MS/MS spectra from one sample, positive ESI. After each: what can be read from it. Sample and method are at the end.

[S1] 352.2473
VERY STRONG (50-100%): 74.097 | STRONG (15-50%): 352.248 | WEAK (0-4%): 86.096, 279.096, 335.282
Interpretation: Composition C20H34NO4+; not identified further. This scan alone may not settle the call. (p = 0.92). Observed at 499 s.
Annotated peaks: 352.248 C20H34NO4+ precursor; 74.097 C4H12N+

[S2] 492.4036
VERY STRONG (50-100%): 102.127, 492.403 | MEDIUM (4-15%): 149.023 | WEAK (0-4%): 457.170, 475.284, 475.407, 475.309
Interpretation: Best ion formula, uncertain: C30H54NO4+. This scan alone may not settle the call. (p = 0.61). Observed at 500 s.
Annotated peaks: 492.403 C30H54NO4+ precursor; 149.023 C8H5O3+; 102.127 C6H16N+

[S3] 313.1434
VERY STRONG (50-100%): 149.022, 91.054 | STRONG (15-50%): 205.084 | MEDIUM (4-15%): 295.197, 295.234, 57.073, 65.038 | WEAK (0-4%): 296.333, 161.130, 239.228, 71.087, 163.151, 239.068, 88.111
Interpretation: Likely Benzyl butyl phthalate, CCCCOC(=O)c1ccccc1C(=O)OCc1ccccc1 or a close isomer (C19H20O4, [M+H]+). Likely class: Benzene and substituted derivatives. (p = 0.80). Observed at 502 s.
Possible structures for C19H20O4 [M+H]+ (probability): Benzyl butyl phthalate, CCCCOC(=O)c1ccccc1C(=O)OCc1ccccc1 44%; something else 56%
Annotated peaks: 205.084 C12H13O3+; 149.022 C8H5O3+; 91.054 C7H7+; 65.038 C5H5+

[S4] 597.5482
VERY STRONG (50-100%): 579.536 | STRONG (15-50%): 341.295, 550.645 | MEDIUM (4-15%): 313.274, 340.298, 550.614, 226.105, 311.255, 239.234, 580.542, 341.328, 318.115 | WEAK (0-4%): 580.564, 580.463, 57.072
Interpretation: Best ion formula, uncertain: C37H73O5+. (p = 0.52). Observed at 504 s.
Annotated peaks: 579.536 C37H71O4+ loss of H2O; 313.274 C19H37O3+

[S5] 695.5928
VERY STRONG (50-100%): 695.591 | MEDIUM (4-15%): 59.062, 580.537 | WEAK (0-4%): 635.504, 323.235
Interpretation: Composition C41H79N2O6+; not identified further. Another ion of the same compound would help confirm this. Observed at 505 s.

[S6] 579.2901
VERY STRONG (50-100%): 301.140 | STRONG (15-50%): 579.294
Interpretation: Best ion formula, uncertain: C32H44NaO8+. This scan alone may not settle the call. (p = 0.71). Observed at 507 s.
Annotated peaks: 579.294 C32H44NaO8+ precursor; 301.140 C16H22NaO4+

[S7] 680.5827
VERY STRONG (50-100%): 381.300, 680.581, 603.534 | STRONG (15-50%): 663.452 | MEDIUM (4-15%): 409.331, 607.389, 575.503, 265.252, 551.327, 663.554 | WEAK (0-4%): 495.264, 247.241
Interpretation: Best ion formula, uncertain: C41H78NO6+. Observed at 507 s.
Annotated peaks: 680.581 C41H78NO6+ precursor; 663.554 C41H75O6+ loss of NH3; 603.534 C39H71O4+ loss of C2H7NO2; 575.503 C37H67O4+; 409.331 C25H45O4+; 381.300 C23H41O4+; 265.252 C18H33O+

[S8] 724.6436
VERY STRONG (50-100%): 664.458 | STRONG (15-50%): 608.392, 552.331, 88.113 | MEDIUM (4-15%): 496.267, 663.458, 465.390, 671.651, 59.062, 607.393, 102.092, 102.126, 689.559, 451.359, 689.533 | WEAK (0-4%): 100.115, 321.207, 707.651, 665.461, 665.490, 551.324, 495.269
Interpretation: Fragments with one fitting formula: 102.092 C5H12NO+, 88.113 C5H14N+. Observed at 508 s.

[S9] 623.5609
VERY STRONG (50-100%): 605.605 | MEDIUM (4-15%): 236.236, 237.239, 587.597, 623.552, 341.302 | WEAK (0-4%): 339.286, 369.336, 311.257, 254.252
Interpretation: Composition C39H75O5+; not identified further. Much of the strong signal is not assigned to this ion. Observed at 510 s.

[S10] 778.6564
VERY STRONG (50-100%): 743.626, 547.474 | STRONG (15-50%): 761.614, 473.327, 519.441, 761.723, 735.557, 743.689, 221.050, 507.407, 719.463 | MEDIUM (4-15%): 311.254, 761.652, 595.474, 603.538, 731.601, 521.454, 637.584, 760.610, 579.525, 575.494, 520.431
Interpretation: Best ion formula, uncertain: C47H88NO7+. The call may need more than this one scan. Observed at 511 s.

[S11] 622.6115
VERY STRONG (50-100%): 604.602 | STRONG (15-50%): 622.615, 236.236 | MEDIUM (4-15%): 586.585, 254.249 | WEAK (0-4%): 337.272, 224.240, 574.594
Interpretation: Tentatively the lipid Cer 40:1;O2 (C40H79NO3, [M+H]+). (p = 0.55). Observed at 513 s.
Annotated peaks: 622.615 C40H80NO3+ precursor; 604.602 C40H78NO2+ loss of H2O; 254.249 C16H32NO+; 236.236 C16H30N+

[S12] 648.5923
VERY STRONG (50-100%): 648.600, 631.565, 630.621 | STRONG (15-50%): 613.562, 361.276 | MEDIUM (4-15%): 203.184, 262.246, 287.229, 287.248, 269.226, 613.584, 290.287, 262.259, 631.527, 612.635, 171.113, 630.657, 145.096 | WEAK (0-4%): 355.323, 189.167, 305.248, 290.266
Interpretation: Composition C41H78NO4+; not identified further. This scan alone may not settle the call. Observed at 514 s.

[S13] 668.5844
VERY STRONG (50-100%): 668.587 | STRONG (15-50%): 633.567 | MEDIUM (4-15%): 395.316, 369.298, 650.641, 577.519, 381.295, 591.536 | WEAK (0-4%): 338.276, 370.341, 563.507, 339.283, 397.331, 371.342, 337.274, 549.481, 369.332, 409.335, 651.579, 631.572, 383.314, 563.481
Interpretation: Best ion formula, uncertain: C40H78NO6+. (p = 0.56). Observed at 518 s.
Annotated peaks: 668.587 C40H78NO6+ precursor; 591.536 C38H71O4+ loss of C2H7NO2; 577.519 C37H69O4+ loss of C3H9NO2; 397.331 C24H45O4+; 395.316 C24H43O4+; 383.314 C23H43O4+; 369.298 C22H41O4+; 337.274 C21H37O3+

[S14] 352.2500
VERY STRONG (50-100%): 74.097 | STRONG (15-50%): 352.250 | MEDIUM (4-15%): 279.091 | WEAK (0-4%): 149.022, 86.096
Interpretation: Best ion formula, uncertain: C20H34NO4+. This scan alone may not settle the call. (p = 0.86). Observed at 519 s.
Annotated peaks: 352.250 C20H34NO4+ precursor; 74.097 C4H12N+

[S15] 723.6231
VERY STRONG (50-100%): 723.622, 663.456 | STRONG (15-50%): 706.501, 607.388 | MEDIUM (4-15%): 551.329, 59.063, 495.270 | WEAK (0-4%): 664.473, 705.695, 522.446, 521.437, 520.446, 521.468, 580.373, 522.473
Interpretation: Best ion formula, uncertain: C43H83N2O6+. Another ion of the same compound would help confirm this. Observed at 527 s.

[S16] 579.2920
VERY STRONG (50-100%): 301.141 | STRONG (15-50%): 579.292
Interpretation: Best ion formula, uncertain: C32H44NaO8+. This scan alone may not settle the call. (p = 0.82). Observed at 530 s.

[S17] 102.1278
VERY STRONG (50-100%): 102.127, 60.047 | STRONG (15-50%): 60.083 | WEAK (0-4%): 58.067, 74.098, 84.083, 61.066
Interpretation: Best ion formula, uncertain: C6H16N+. Observed at 532 s.

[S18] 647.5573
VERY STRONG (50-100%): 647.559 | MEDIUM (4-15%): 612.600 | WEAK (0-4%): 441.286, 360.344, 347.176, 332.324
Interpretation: Best ion formula, uncertain: C39H76NaO5+. Observed at 533 s.

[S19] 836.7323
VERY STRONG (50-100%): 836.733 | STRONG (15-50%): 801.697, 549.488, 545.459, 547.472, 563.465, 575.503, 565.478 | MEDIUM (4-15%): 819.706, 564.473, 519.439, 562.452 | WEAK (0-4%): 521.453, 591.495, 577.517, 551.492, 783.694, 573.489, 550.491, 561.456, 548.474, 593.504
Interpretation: Best ion formula, uncertain: C51H98NO7+. Observed at 534 s.
Annotated peaks: 836.733 C51H98NO7+ precursor; 819.706 C51H95O7+ loss of NH3; 801.697 C51H93O6+ loss of H2O + NH3; 591.495 C37H67O5+; 577.517 C37H69O4+; 575.503 C37H67O4+; 565.478 C35H65O5+; 563.465 C35H63O5+; 549.488 C35H65O4+; 547.472 C35H63O4+; 521.453 C33H61O4+; 519.439 C33H59O4+

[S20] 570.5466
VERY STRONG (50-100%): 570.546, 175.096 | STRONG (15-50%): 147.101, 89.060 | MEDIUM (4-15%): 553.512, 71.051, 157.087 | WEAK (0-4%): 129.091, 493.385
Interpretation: Formula candidates: C35H72NO4+ 0.84. Under C35H72NO4+: peaks explained: 175.096 C8H15O4+, 147.101 C7H15O3+, 129.091 C7H13O2+. Observed at 555 s.

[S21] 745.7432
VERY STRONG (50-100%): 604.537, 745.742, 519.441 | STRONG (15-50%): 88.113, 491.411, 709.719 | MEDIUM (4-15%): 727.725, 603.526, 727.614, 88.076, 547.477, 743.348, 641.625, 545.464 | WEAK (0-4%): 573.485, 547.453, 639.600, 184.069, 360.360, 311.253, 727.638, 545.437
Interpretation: Precursor loses 2 H2O to 709.719. Fragments with one fitting formula: 88.113 C5H14N+, 88.076 C4H10NO+. Observed at 555 s.

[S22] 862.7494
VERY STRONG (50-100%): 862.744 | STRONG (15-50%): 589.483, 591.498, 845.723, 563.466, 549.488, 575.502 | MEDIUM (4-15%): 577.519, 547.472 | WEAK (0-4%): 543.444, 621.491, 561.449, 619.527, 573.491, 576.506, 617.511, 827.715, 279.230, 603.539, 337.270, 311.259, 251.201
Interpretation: C53H100NO7+; most likely C53H96O7 as [M+NH4]+. No structure assigned. Likely class: Glycerolipids. (p = 0.98). Observed at 556 s.
Annotated peaks: 862.744 C53H100NO7+ precursor; 845.723 C53H97O7+ loss of NH3; 619.527 C39H71O5+; 591.498 C37H67O5+; 589.483 C37H65O5+; 577.519 C37H69O4+; 575.502 C37H67O4+; 563.466 C35H63O5+; 561.449 C35H61O5+; 549.488 C35H65O4+; 547.472 C35H63O4+

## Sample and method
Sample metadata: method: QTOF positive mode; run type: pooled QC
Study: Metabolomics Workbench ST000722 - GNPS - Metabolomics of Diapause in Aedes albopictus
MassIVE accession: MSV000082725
